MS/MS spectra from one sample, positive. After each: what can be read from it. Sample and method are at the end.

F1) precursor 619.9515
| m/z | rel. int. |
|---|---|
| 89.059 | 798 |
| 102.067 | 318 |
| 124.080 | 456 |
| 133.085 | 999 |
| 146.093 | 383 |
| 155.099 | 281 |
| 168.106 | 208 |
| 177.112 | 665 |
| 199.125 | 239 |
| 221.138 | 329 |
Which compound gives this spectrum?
By mass alone: 89.059 C4H9O2+. Often a marker: 89.059 (polyethylene glycol unit); isomers are possible. No formula scored well. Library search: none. It comes off at 269 s.

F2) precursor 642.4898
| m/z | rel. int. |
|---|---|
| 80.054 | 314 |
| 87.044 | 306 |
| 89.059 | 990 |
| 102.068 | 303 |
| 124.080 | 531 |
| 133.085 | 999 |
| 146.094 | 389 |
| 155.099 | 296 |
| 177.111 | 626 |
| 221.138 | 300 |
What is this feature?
By mass alone: 89.059 C4H9O2+, 87.044 C4H7O2+. Often a marker: 89.059 (polyethylene glycol unit); isomers are possible. No formula scored well. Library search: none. It comes off at 279 s.

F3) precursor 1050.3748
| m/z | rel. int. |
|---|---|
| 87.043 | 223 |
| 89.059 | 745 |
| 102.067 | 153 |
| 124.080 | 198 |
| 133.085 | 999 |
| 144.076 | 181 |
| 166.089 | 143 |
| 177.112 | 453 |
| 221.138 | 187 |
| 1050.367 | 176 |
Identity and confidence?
By mass alone: 89.059 C4H9O2+, 87.043 C4H7O2+. Often a marker: 89.059 (polyethylene glycol unit); isomers are possible. No formula scored well. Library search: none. It comes off at 267 s.

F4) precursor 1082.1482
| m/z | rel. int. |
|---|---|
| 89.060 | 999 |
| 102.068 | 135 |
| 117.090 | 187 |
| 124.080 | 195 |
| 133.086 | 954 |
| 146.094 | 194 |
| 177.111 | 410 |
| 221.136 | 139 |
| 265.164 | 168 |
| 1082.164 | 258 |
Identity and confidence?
By mass alone: 89.060 C4H9O2+. Often a marker: 89.060 (polyethylene glycol unit); isomers are possible. No formula scored well. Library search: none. It comes off at 268 s.

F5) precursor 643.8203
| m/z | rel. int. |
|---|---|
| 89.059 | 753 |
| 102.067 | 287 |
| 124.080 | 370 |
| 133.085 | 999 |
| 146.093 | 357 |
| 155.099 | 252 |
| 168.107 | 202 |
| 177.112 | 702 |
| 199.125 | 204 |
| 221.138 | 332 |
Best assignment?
By mass alone: 89.059 C4H9O2+. Often a marker: 89.059 (polyethylene glycol unit); isomers are possible. No formula scored well. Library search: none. It comes off at 270 s.

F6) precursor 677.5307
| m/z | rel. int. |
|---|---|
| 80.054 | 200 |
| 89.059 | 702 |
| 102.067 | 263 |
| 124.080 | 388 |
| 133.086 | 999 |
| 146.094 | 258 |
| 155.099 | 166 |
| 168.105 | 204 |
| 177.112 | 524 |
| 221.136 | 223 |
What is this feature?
By mass alone: 89.059 C4H9O2+. Often a marker: 89.059 (polyethylene glycol unit); isomers are possible. No formula scored well. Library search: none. It comes off at 278 s.

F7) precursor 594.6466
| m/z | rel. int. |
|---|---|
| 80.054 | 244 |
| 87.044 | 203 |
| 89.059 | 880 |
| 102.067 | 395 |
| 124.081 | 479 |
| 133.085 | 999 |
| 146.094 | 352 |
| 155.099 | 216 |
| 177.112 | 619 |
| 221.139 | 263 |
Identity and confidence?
By mass alone: 89.059 C4H9O2+, 87.044 C4H7O2+. Often a marker: 89.059 (polyethylene glycol unit); isomers are possible. No formula scored well. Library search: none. It comes off at 268 s.

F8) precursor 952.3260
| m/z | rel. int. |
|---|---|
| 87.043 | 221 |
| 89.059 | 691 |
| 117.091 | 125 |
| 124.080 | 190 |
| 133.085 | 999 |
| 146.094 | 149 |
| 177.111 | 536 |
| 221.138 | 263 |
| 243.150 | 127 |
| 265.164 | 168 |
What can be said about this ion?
By mass alone: 89.059 C4H9O2+, 87.043 C4H7O2+. Often a marker: 89.059 (polyethylene glycol unit); isomers are possible. No formula scored well. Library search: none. It comes off at 264 s.

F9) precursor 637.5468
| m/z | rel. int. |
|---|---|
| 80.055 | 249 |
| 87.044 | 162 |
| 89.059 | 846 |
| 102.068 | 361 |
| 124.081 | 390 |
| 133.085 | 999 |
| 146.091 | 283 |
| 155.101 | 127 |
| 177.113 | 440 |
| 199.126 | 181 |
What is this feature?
By mass alone: 146.091 C5H12N3O2+, 89.059 C4H9O2+, 87.044 C4H7O2+. Often a marker: 89.059 (polyethylene glycol unit); isomers are possible. No formula scored well. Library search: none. It comes off at 285 s.

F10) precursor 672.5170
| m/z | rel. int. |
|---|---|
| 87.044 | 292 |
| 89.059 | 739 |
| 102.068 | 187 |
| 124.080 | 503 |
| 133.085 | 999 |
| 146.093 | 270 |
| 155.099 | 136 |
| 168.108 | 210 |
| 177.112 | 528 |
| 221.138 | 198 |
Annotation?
By mass alone: 89.059 C4H9O2+, 87.044 C4H7O2+. Often a marker: 89.059 (polyethylene glycol unit); isomers are possible. No formula scored well. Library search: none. It comes off at 279 s.

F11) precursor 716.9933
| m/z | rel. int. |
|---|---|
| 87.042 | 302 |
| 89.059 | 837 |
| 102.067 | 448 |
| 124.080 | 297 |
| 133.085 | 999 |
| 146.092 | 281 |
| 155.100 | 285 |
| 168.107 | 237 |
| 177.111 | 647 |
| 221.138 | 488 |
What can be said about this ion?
By mass alone: 146.092 C5H12N3O2+, 89.059 C4H9O2+. Often a marker: 89.059 (polyethylene glycol unit); isomers are possible. No formula scored well. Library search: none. It comes off at 279 s.

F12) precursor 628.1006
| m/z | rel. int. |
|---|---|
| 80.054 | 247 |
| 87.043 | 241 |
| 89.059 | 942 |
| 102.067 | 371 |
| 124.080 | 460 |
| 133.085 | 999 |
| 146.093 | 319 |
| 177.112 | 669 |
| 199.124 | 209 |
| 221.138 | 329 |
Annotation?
By mass alone: 89.059 C4H9O2+, 87.043 C4H7O2+. Often a marker: 89.059 (polyethylene glycol unit); isomers are possible. No formula scored well. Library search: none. It comes off at 270 s.

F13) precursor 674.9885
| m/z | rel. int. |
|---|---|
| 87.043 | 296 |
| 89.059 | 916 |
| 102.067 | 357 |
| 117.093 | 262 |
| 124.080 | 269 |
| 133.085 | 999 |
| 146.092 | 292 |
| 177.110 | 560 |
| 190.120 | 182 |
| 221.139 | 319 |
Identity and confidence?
By mass alone: 89.059 C4H9O2+, 87.043 C4H7O2+. Often a marker: 89.059 (polyethylene glycol unit); isomers are possible. No formula scored well. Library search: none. It comes off at 285 s.

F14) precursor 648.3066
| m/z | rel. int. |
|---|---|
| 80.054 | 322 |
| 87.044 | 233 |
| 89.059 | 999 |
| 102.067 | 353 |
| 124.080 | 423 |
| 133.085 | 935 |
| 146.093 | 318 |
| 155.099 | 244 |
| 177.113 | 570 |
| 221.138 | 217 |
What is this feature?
By mass alone: 89.059 C4H9O2+, 87.044 C4H7O2+. Often a marker: 89.059 (polyethylene glycol unit); isomers are possible. No formula scored well. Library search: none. It comes off at 282 s.

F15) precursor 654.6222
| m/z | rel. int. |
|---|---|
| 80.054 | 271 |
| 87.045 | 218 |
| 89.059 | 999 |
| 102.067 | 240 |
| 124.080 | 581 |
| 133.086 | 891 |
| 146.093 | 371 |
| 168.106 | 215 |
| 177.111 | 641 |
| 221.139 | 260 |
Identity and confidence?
By mass alone: 89.059 C4H9O2+, 87.045 C4H7O2+. Often a marker: 89.059 (polyethylene glycol unit); isomers are possible. No formula scored well. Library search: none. It comes off at 278 s.

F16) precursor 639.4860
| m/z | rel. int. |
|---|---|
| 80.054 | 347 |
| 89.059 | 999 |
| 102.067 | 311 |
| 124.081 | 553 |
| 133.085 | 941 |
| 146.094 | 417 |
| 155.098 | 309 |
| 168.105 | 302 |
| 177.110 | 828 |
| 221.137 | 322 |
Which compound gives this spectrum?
By mass alone: 89.059 C4H9O2+. Often a marker: 89.059 (polyethylene glycol unit); isomers are possible. No formula scored well. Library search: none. It comes off at 282 s.

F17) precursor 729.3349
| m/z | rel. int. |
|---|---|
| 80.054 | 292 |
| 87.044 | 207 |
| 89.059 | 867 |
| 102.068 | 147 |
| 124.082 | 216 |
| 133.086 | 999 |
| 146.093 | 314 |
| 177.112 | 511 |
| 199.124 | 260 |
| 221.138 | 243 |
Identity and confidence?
By mass alone: 89.059 C4H9O2+, 87.044 C4H7O2+. Often a marker: 89.059 (polyethylene glycol unit); isomers are possible. No formula scored well. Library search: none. It comes off at 280 s.

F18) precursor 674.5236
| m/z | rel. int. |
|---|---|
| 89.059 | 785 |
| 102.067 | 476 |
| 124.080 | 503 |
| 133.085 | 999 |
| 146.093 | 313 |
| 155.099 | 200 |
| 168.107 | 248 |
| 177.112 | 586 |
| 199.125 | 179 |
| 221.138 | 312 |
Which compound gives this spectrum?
By mass alone: 89.059 C4H9O2+. Often a marker: 89.059 (polyethylene glycol unit); isomers are possible. No formula scored well. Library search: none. It comes off at 278 s.

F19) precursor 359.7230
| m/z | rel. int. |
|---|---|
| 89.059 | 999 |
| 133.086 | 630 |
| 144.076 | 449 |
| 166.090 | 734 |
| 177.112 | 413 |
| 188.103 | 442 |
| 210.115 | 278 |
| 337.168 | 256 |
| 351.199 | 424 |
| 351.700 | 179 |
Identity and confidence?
By mass alone: 89.059 C4H9O2+. Often a marker: 89.059 (polyethylene glycol unit); isomers are possible. No formula scored well. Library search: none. It comes off at 186 s.

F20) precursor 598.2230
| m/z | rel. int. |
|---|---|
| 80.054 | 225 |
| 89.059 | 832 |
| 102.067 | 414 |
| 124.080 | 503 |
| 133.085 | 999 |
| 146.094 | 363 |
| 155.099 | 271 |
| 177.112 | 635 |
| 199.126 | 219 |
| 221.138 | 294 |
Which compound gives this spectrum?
By mass alone: 89.059 C4H9O2+. Often a marker: 89.059 (polyethylene glycol unit); isomers are possible. No formula scored well. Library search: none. It comes off at 268 s.

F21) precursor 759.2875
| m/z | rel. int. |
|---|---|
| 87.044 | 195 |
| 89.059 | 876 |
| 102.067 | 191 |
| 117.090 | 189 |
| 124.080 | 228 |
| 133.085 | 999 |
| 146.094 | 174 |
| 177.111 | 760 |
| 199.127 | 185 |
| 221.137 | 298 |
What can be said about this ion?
Likely formula C39H42N4O12 ([M+H]+, ion C39H43N4O12+). This scan alone may not settle the call. Estimated probability 0.78. It comes off at 270 s.
Assigned peaks: m/z 87.044 C4H7O2+; m/z 89.059 C4H9O2+; m/z 117.090 C6H13O2+

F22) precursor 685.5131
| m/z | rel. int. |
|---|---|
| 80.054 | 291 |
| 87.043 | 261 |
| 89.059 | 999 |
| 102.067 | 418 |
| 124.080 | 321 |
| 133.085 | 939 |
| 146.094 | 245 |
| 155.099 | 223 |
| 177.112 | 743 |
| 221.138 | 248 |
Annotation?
By mass alone: 89.059 C4H9O2+, 87.043 C4H7O2+. Often a marker: 89.059 (polyethylene glycol unit); isomers are possible. No formula scored well. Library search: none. It comes off at 281 s.

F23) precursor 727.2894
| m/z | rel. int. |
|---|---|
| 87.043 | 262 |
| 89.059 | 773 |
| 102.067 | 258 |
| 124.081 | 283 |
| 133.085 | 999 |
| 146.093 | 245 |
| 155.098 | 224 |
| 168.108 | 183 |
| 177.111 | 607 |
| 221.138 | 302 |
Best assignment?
By mass alone: 89.059 C4H9O2+, 87.043 C4H7O2+. Often a marker: 89.059 (polyethylene glycol unit); isomers are possible. No formula scored well. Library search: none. It comes off at 269 s.

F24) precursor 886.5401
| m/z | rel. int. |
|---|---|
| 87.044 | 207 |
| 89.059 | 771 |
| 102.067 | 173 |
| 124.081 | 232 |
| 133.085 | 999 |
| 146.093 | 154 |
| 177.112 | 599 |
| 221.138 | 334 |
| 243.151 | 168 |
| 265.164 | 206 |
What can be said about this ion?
By mass alone: 89.059 C4H9O2+, 87.044 C4H7O2+. Often a marker: 89.059 (polyethylene glycol unit); isomers are possible. No formula scored well. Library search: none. It comes off at 262 s.

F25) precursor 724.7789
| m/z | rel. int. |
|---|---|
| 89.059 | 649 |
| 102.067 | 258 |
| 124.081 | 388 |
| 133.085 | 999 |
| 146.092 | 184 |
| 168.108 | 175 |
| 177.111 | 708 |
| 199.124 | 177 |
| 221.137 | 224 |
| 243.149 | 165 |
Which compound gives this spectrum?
By mass alone: 89.059 C4H9O2+. Often a marker: 89.059 (polyethylene glycol unit); isomers are possible. No formula scored well. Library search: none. It comes off at 280 s.

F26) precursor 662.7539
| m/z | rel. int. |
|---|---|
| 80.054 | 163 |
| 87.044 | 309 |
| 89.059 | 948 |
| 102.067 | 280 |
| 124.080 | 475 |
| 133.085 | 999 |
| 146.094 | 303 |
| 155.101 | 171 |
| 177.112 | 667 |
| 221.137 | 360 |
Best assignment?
By mass alone: 89.059 C4H9O2+, 87.044 C4H7O2+. Often a marker: 89.059 (polyethylene glycol unit); isomers are possible. No formula scored well. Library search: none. It comes off at 274 s.

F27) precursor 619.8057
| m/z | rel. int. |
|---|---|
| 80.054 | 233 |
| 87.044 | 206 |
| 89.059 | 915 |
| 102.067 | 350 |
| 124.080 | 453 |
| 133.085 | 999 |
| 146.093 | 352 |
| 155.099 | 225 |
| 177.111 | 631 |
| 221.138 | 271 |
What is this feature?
By mass alone: 89.059 C4H9O2+, 87.044 C4H7O2+. Often a marker: 89.059 (polyethylene glycol unit); isomers are possible. No formula scored well. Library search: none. It comes off at 268 s.

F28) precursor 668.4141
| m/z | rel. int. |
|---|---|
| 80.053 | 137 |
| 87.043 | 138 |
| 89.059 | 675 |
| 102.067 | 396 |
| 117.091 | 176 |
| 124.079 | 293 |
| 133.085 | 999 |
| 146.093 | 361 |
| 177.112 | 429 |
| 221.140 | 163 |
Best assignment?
By mass alone: 89.059 C4H9O2+, 87.043 C4H7O2+. Often a marker: 89.059 (polyethylene glycol unit); isomers are possible. No formula scored well. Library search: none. It comes off at 284 s.

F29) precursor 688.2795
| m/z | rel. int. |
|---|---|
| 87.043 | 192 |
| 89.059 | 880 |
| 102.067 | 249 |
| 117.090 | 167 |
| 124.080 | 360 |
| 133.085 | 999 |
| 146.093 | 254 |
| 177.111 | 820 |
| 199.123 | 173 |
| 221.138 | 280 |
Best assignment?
By mass alone: 89.059 C4H9O2+, 87.043 C4H7O2+. Often a marker: 89.059 (polyethylene glycol unit); isomers are possible. No formula scored well. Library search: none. It comes off at 272 s.

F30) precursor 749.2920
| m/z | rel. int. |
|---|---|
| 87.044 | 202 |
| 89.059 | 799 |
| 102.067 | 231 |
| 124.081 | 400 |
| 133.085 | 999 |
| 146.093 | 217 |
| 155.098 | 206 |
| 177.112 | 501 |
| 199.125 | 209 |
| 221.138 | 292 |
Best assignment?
By mass alone: 89.059 C4H9O2+, 87.044 C4H7O2+. Often a marker: 89.059 (polyethylene glycol unit); isomers are possible. No formula scored well. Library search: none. It comes off at 270 s.

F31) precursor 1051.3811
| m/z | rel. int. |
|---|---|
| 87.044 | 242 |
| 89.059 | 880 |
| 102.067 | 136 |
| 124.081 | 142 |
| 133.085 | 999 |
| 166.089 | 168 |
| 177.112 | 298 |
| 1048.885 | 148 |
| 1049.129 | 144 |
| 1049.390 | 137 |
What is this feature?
By mass alone: 89.059 C4H9O2+, 87.044 C4H7O2+. Often a marker: 89.059 (polyethylene glycol unit); isomers are possible. No formula scored well. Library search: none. It comes off at 267 s.

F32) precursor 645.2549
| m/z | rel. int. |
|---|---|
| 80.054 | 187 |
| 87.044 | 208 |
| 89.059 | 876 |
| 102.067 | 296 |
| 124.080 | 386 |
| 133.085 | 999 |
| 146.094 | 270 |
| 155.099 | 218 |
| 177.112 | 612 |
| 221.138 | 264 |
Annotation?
By mass alone: 89.059 C4H9O2+, 87.044 C4H7O2+. Often a marker: 89.059 (polyethylene glycol unit); isomers are possible. No formula scored well. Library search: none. It comes off at 269 s.

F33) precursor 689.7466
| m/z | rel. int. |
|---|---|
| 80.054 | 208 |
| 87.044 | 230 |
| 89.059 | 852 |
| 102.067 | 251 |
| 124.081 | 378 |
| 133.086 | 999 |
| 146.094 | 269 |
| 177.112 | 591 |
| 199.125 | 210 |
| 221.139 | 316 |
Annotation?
By mass alone: 89.059 C4H9O2+, 87.044 C4H7O2+. Often a marker: 89.059 (polyethylene glycol unit); isomers are possible. No formula scored well. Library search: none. It comes off at 269 s.

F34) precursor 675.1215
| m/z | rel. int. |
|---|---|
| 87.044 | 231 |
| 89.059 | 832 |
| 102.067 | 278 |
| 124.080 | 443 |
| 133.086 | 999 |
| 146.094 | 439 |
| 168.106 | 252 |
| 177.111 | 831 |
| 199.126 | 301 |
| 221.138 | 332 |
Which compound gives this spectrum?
By mass alone: 89.059 C4H9O2+, 87.044 C4H7O2+. Often a marker: 89.059 (polyethylene glycol unit); isomers are possible. No formula scored well. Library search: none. It comes off at 281 s.

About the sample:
Sample origin: Homo sapiens
MS platform: maXis impact HD
Extract: 90% ethanol-water
Method: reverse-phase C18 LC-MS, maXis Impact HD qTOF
Material: stool (fecal swab)
Project: American Gut Phase 1 - Metabolomics
Tags: human, stool, fecal, metabolome
